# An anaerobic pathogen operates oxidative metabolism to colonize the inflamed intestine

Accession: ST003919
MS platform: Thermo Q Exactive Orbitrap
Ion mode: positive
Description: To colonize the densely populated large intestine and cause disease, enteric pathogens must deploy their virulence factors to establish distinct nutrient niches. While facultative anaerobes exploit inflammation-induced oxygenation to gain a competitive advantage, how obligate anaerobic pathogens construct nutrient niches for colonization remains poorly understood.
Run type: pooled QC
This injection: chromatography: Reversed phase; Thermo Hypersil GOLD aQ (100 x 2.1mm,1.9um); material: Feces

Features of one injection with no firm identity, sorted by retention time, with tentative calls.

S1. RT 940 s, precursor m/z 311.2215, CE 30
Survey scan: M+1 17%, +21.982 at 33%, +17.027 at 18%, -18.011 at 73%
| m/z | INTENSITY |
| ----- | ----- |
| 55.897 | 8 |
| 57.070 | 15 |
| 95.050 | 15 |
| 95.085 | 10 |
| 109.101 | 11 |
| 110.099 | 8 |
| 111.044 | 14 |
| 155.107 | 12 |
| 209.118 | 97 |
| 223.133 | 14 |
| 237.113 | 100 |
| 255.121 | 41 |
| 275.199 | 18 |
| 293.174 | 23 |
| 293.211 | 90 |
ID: Tentative composition C18H31O4+. This ion alone may not settle the call.
Annotated peaks: 57.070: C4H9+; 95.050: C6H7O+; 95.085: C7H11+; 109.101: C8H13+; 111.044: C6H7O2+; 155.107: C9H15O2+; 209.118: C12H17O3+; 223.133: C13H19O3+ (loss of C5H12O); 293.211: C18H29O3+ (loss of H2O)

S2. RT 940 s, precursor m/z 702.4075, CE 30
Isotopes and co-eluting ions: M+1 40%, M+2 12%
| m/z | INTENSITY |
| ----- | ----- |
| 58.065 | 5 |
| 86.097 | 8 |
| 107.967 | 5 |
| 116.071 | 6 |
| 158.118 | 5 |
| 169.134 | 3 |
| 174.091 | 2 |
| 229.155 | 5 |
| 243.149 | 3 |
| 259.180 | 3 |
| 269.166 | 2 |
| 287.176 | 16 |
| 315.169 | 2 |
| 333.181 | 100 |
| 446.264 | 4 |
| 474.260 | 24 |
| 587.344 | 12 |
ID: Likely formula C36H55N5O9 ([M+H]+, ion C36H56N5O9+).
Annotated peaks: 58.065: C3H8N+; 86.097: C5H12N+; 116.071: C5H10NO2+; 158.118: C8H16NO2+; 229.155: C11H21N2O3+; 287.176: C17H23N2O2+; 333.181: C18H25N2O4+; 474.260: C25H36N3O6+; 587.344: C31H47N4O7+

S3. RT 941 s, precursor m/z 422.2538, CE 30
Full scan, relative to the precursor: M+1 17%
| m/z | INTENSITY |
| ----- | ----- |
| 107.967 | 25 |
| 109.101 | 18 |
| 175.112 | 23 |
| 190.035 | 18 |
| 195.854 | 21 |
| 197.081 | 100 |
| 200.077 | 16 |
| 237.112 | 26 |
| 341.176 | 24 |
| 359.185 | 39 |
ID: Tentative composition C23H36NO6+.
Annotated peaks: 109.101: C8H13+; 175.112: C12H15O+; 190.035: C6H8NO6+; 197.081: C10H13O4+; 237.112: C13H17O4+; 341.176: C21H25O4+ (loss of C2H11NO2); 359.185: C21H27O5+ (loss of C2H9NO)
Possible structures for C23H35NO6 [M+H]+ (probability): CCCCCCCCCC(=CC1=C(C)C(=O)C(OC)=C(OC)C1=O)C(=O)NCCO (0.12); something else (0.88)

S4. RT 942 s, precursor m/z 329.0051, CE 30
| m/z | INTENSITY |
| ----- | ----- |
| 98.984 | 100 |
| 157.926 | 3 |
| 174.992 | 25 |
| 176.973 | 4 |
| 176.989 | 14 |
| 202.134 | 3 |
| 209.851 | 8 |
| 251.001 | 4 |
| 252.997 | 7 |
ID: Tentative composition C9H19Cl3O4P+. The selected precursor is its M+2 isotope peak.

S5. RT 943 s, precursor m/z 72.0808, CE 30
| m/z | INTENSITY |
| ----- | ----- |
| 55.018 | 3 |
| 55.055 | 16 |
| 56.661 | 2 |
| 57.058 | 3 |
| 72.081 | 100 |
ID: Ion formula C4H10N+; adduct and structure open.
Annotated peaks: 55.055: C4H7+ (loss of NH3); 72.081: C4H10N+ (precursor)

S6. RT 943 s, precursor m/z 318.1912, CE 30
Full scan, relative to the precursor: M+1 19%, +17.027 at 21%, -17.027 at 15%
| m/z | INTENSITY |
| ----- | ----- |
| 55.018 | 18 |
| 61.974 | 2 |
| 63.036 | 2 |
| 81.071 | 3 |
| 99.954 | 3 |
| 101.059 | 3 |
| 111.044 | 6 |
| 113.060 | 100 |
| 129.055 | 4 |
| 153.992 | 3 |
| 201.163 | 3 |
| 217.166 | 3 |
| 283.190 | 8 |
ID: Likely formula C15H24O6 ([M+NH4]+, ion C15H28NO6+).
Annotated peaks: 55.018: C3H3O+; 111.044: C6H7O2+; 113.060: C6H9O2+; 129.055: C6H9O3+
Possible structures for C15H24O6 [M+NH4]+ (probability): 2-[2-(2-prop-2-enoyloxypropoxy)propoxy]propyl prop-2-enoate, C=CC(=O)OCC(C)OCC(C)OCC(C)OC(=O)C=C (0.23); C=CC(=O)OCC(C)OCC(C)OC(C)COC(=O)C=C (0.17); C=CC(=O)OC(C)COCC(C)OCC(C)OC(=O)C=C (0.10); 3-[3-(3-prop-2-enoyloxypropoxy)propoxy]propyl prop-2-enoate, C=CC(=O)OCCCOCCCOCCCOC(=O)C=C (0.04); something else (0.46)

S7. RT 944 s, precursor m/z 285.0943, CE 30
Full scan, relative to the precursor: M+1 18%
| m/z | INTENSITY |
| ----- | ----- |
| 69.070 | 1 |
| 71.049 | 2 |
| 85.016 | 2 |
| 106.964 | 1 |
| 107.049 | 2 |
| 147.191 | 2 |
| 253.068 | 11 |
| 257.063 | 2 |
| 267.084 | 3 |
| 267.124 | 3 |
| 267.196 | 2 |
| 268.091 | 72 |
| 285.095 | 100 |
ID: Formula candidates: C17H17O2S+ 0.30; C11H18NaO7+ 0.24. Precursor loses CH4O to 253.068.

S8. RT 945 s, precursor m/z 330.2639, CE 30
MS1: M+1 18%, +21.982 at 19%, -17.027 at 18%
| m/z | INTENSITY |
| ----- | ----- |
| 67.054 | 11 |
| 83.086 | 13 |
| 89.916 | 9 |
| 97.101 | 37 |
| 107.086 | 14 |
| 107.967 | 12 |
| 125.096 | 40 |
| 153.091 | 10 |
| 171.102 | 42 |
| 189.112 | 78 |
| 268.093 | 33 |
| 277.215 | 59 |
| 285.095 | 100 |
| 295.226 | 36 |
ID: Tentative composition C18H36NO4+.
Annotated peaks: 67.054: C5H7+; 83.086: C6H11+; 97.101: C7H13+; 107.086: C8H11+; 125.096: C8H13O+; 153.091: C9H13O2+; 171.102: C9H15O3+; 189.112: C9H17O4+; 295.226: C18H31O3+ (loss of H2O + NH3)
Possible structures for C18H32O4 [M+NH4]+ (probability): 9-[(Z)-non-2-enoxy]-9-oxononanoic acid, CCCCCCC=CCOC(=O)CCCCCCCC(=O)O (0.32); something else (0.68)

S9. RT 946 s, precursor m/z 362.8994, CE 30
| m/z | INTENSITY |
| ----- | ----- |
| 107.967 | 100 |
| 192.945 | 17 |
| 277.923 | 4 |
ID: Probably not a sample metabolite as such: salt cluster ion, N4O12Na5+.

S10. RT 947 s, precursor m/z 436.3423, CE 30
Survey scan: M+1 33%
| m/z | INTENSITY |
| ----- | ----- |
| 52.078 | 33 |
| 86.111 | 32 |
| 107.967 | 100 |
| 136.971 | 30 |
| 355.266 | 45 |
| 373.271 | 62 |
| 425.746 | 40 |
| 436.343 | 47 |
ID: Tentative composition C26H46NO4+. This scan alone may not settle the call.

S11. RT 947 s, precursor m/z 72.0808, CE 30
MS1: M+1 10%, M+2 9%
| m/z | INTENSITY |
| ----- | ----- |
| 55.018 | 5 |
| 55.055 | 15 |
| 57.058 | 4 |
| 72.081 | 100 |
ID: Ion formula C4H10N+; adduct and structure open.
Annotated peaks: 55.055: C4H7+ (loss of NH3); 72.081: C4H10N+ (precursor)

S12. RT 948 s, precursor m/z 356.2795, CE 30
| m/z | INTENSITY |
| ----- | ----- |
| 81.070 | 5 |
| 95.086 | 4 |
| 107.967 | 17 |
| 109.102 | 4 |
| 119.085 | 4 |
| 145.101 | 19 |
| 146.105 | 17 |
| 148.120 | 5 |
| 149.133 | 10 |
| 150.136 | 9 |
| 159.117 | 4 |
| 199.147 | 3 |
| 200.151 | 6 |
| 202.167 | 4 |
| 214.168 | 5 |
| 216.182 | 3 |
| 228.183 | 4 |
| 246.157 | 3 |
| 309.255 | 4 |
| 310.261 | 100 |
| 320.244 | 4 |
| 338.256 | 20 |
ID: Tentative composition C20H38NO4+. This spectrum alone may not be enough to confirm it. The spectrum may be mixed.

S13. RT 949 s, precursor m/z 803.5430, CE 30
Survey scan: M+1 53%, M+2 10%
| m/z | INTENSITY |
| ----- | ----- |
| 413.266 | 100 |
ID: Tentative composition C48H76NaO8+. This scan alone may not settle the call.
Annotated peaks: 413.266: C24H38NaO4+

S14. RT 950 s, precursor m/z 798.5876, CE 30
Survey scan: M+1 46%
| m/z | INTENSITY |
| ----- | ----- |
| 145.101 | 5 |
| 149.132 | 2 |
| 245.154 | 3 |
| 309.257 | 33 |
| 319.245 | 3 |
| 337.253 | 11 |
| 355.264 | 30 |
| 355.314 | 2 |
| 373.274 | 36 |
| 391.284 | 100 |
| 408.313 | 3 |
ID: Tentative composition C48H80NO8+. This ion alone may not settle the call.
Annotated peaks: 145.101: C11H13+; 309.257: C23H33+; 337.253: C24H33O+; 355.264: C24H35O2+; 373.274: C24H37O3+; 391.284: C24H39O4+

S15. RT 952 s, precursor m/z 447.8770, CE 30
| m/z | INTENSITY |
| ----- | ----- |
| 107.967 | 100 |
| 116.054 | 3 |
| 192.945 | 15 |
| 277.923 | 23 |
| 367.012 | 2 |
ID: Probably not a sample metabolite as such: salt cluster ion, N5O15Na6+.

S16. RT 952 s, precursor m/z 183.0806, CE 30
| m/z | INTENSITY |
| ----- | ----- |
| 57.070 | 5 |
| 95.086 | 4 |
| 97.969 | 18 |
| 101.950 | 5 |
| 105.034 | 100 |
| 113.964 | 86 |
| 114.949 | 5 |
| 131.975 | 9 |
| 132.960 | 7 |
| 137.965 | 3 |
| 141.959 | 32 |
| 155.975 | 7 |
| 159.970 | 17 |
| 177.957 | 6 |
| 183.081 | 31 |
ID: Likely Benzophenone, O=C(c1ccccc1)c1ccccc1 (C13H10O, [M+H]+). Some main peaks are unassigned, so the spectrum may be mixed. The spectrum may be mixed.

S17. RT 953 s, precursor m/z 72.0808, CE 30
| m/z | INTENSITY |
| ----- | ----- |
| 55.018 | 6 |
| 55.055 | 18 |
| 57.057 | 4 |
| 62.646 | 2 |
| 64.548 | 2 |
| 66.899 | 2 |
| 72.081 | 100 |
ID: Ion formula C4H10N+; adduct and structure open.
Annotated peaks: 55.055: C4H7+ (loss of NH3); 72.081: C4H10N+ (precursor)

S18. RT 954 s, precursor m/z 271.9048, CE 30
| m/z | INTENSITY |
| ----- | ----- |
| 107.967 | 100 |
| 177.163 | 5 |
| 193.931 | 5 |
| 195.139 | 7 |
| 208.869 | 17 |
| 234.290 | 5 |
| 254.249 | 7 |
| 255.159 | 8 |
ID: Reads as inorganic or metal-containing ion.

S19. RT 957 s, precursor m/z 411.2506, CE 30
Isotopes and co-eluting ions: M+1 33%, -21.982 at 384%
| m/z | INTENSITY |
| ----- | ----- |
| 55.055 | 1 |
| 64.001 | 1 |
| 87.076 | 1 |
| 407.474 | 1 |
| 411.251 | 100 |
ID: Ion formula C24H36NaO4+; adduct and structure open. This ion alone may not settle the call.

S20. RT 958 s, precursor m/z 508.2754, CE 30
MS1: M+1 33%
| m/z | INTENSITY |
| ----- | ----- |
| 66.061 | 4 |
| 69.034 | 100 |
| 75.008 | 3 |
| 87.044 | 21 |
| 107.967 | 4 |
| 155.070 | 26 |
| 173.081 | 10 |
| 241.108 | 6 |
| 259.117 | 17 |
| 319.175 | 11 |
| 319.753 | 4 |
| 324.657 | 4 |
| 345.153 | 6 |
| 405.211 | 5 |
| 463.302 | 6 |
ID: Likely formula C23H38O11 ([M+NH4]+, ion C23H42NO11+).
Annotated peaks: 69.034: C4H5O+; 87.044: C4H7O2+; 155.070: C8H11O3+; 173.081: C8H13O4+; 241.108: C12H17O5+; 319.175: C15H27O7+
Possible structures for C23H38O11 [M+NH4]+ (probability): CC(O)CC(=O)OC(C)CC(=O)OC(C)CC(=O)OC(C)CC(=O)OC(C)CC(=O)OC(C)C (in silico) (0.17); something else (0.83)

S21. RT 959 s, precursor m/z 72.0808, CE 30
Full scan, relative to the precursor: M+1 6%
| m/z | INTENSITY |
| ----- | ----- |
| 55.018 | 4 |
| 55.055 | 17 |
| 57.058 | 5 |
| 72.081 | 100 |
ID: Ion formula C4H10N+; adduct and structure open.
Annotated peaks: 55.055: C4H7+ (loss of NH3); 72.081: C4H10N+ (precursor)

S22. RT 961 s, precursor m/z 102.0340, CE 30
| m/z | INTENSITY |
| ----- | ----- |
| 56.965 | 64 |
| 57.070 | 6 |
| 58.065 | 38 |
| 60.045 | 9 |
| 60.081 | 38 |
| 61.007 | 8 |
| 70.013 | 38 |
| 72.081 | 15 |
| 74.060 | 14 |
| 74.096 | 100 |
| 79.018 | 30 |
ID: No confident match or formula. The spectrum may be mixed.
